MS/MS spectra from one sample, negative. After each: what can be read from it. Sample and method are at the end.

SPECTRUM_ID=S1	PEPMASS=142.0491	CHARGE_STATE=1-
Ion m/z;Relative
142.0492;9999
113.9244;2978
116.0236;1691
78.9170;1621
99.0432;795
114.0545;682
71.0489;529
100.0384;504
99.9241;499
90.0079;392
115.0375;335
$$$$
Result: Mass differences fit HCN to 115.0375, CO to 114.0545, C2H2O to 100.0384, HNCO to 99.0432. Retention 12.7 min. Energy setting: 30.

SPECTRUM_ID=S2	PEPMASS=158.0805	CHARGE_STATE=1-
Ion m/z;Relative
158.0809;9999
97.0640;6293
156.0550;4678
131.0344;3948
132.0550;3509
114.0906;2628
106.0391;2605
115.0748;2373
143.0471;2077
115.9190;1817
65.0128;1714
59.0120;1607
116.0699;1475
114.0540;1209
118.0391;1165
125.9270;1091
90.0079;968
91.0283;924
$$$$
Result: Mass differences fit C2H2O to 116.0699, HNCO to 115.0748, CO2 to 114.0906. Retention 12.7 min. Energy setting: 30.

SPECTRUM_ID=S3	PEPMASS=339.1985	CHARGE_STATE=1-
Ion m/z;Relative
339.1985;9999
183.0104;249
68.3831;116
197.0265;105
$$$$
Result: Fragment formulas: 197.0265 C9H9O3S-, 183.0104 C8H7O3S-. Likely formula C19H32O3S ([M-H]-, ion C19H31O3S-). Class: Benzene and substituted derivatives. Estimated probability 0.95. Retention 12.7 min. Energy setting: 30.

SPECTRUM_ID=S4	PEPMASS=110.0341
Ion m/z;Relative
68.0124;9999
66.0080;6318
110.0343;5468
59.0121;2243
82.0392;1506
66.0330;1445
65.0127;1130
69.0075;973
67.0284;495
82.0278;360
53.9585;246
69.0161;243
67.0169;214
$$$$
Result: Mass differences fit CO to 82.0392, CH3NO to 65.0127. Retention 12.8 min. Energy setting: 30.

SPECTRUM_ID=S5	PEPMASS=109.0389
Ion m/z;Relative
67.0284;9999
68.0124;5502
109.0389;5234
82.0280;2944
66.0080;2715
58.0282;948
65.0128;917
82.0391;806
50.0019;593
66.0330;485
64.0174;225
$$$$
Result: Mass differences fit HCN to 82.0280, C2H2O to 67.0284. Retention 12.8 min. Energy setting: 30.

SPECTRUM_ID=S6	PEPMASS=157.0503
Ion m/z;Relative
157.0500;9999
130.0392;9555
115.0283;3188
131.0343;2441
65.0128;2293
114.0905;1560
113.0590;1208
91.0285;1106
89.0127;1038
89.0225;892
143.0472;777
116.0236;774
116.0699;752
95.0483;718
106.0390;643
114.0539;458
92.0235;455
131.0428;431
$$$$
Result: Best ion formula, uncertain: C7H9O4-. The call may need more than this one scan. Some main peaks are unassigned, so the spectrum may be mixed. Retention 12.8 min. Energy setting: 30.

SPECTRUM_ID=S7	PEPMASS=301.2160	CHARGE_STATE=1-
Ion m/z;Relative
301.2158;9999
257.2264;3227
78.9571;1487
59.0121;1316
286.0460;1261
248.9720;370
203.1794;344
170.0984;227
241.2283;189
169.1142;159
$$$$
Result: Mass differences fit CO2 to 257.2264. Peaks explained: 257.2264 C19H29-, 203.1794 C15H23-. A weak lead: FA 20:5, C20H30O2, [M-H]-. Retention 12.9 min. Energy setting: 30.

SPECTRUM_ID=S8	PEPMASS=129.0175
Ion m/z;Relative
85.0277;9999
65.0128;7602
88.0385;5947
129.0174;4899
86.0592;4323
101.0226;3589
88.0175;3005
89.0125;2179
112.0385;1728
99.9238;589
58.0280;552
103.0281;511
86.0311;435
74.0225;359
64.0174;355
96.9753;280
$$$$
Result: Mass differences fit CO to 101.0226, CO2 to 85.0277. The spectrum may be mixed. Retention 12.9 min. Energy setting: 30.

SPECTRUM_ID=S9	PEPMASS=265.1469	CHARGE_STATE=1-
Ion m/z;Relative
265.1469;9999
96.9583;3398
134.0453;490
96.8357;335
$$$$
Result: [M-H]- of C12H26O4S; probably Dodecyl sulfate, CCCCCCCCCCCCOS(=O)(=O)O or a near isomer. Retention 12.9 min. Energy setting: 30.

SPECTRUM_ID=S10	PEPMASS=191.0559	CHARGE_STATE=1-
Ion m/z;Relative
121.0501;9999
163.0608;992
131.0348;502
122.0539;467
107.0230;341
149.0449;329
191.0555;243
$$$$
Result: Best ion formula, uncertain: C7H11O6-. This ion alone may not settle the call. Estimated probability 0.68. Retention 12.9 min. Energy setting: 30.

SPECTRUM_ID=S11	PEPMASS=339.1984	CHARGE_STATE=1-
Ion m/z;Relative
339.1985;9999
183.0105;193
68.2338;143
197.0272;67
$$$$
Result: Assigned ions: 197.0272 C9H9O3S-, 183.0105 C8H7O3S-. Likely formula C19H32O3S ([M-H]-, ion C19H31O3S-). Class: Benzene and substituted derivatives. Estimated probability 0.95. Retention 13.0 min. Energy setting: 30.

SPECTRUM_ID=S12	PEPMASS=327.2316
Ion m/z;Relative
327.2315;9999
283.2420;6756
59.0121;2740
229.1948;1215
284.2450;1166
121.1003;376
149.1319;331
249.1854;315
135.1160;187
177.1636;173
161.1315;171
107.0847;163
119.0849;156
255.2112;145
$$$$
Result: Mass differences fit CO2 to 283.2420. Main product ions: 283.2420 C21H31-, 229.1948 C17H25-, 149.1319 C11H17-. A weak lead: FA 22:6, C22H32O2, [M-H]-. Estimated probability 0.51. Retention 13.0 min. Energy setting: 30.

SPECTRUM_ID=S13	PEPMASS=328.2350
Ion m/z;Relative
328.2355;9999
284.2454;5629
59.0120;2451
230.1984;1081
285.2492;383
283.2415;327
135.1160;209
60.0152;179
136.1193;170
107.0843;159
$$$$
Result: Mass differences fit CO2 to 284.2454. Composition C22H31O2-; not identified further. The selected precursor is its M+1 isotope peak. Retention 13.0 min. Energy setting: 30.

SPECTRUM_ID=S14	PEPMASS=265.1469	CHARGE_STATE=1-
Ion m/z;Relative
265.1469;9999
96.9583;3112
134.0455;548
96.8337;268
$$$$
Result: [M-H]- of C12H26O4S; probably Dodecyl sulfate, CCCCCCCCCCCCOS(=O)(=O)O or a near isomer. Retention 13.0 min. Energy setting: 30.

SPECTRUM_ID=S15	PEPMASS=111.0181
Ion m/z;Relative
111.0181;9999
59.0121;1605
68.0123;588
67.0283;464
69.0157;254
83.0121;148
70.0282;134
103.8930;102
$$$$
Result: Mass differences fit HNCO to 68.0123, CO2 to 67.0283. Retention 13.0 min. Energy setting: 30.

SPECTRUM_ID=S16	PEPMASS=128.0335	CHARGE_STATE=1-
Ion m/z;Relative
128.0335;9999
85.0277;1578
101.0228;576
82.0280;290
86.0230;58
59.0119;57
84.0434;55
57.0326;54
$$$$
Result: Mass differences fit HCN to 101.0228, HNCO to 85.0277, CH2O2 to 82.0280. Retention 13.1 min. Energy setting: 30.

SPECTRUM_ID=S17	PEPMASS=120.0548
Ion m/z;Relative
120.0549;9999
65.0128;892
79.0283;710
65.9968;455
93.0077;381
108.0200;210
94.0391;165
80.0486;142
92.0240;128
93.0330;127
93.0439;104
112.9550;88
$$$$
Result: Mass differences fit HCN to 93.0439, C2H4 to 92.0240. Retention 13.1 min. Energy setting: 30.

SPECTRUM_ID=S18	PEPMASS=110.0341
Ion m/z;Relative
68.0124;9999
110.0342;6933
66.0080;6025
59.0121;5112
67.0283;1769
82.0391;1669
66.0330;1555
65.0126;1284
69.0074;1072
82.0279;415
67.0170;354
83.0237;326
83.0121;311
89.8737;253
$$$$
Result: Mass differences fit CO to 82.0391, HNCO to 67.0283, CH3NO to 65.0126. Retention 13.1 min. Energy setting: 30.

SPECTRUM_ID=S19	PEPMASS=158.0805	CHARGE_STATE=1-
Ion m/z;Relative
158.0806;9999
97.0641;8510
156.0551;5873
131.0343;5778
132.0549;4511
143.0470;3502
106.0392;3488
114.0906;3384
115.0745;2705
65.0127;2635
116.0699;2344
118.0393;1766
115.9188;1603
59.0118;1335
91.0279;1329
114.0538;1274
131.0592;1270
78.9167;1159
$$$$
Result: Mass differences fit HNCO to 115.0745, CO2 to 114.0906. The spectrum may be mixed. Retention 13.1 min. Energy setting: 30.

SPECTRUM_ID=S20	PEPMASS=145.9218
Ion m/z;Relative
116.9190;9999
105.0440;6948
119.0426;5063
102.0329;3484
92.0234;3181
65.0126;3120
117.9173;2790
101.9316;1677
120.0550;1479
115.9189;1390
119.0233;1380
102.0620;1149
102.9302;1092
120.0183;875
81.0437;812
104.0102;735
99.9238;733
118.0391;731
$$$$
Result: Mass differences fit CO2 to 101.9316. Retention 13.1 min. Energy setting: 30.

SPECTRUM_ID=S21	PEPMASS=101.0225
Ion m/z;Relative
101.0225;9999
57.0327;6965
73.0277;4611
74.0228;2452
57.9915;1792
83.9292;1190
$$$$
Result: Mass differences fit CO to 73.0277, CO2 to 57.0327. The spectrum may be mixed. Retention 13.2 min. Energy setting: 30.

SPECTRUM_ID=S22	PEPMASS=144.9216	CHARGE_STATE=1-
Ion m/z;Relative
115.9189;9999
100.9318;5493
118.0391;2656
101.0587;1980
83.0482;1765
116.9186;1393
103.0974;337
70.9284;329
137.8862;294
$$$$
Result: Likely inorganic or metal-containing ion. Estimated probability 0.80. Retention 13.2 min. Energy setting: 30.

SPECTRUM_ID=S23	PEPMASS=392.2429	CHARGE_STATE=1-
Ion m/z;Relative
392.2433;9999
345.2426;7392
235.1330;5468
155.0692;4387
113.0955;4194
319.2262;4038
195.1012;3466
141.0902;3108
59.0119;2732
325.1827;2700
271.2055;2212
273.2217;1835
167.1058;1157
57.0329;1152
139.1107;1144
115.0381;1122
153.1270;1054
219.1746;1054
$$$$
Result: Fragments: 319.2262 C20H31O3-, 235.1330 C14H19O3-. Best ion formula, uncertain: C22H34NO5-. Retention 13.2 min. Energy setting: 30.

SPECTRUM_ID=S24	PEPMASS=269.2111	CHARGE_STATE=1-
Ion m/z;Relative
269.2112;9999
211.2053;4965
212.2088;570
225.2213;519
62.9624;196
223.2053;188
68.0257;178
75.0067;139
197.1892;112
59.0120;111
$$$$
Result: Mass differences fit CO2 to 225.2213. [M-H]- of C16H30O3; a weak lead is 3-tridecyloxirane-2-carboxylic acid, CCCCCCCCCCCCCC1OC1C(=O)O or something close to it. Estimated probability 0.59. Retention 13.2 min. Energy setting: 30.
Candidates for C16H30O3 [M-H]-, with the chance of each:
- 3-tridecyloxirane-2-carboxylic acid, CCCCCCCCCCCCCC1OC1C(=O)O (0.59)
- tetradecyl 2-oxoacetate, CCCCCCCCCCCCCCOC(=O)C=O (0.03)
- not listed (0.38)

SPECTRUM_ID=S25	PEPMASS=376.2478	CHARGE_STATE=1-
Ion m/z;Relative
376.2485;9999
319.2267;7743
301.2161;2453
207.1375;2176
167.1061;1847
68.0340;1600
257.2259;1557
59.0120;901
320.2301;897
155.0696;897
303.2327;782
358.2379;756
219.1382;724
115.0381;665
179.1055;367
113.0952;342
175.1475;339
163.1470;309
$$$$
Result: Mass differences fit C2H5NO2 to 301.2161. Best ion formula, uncertain: C22H34NO4-. Estimated probability 0.84. Retention 13.2 min. Energy setting: 30.

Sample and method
Organism: Homo sapiens
Sample metadata: time: 72 h pyruvate deprivation; genotype: SIRT3 knockdown (shSIRT3); treatment: nicotinamide 10 mM for 6 h, then pyruvate deprivation; method: negative mode, HSS T3 reversed phase; material: colorectal cancer cells; strain: RKO
Data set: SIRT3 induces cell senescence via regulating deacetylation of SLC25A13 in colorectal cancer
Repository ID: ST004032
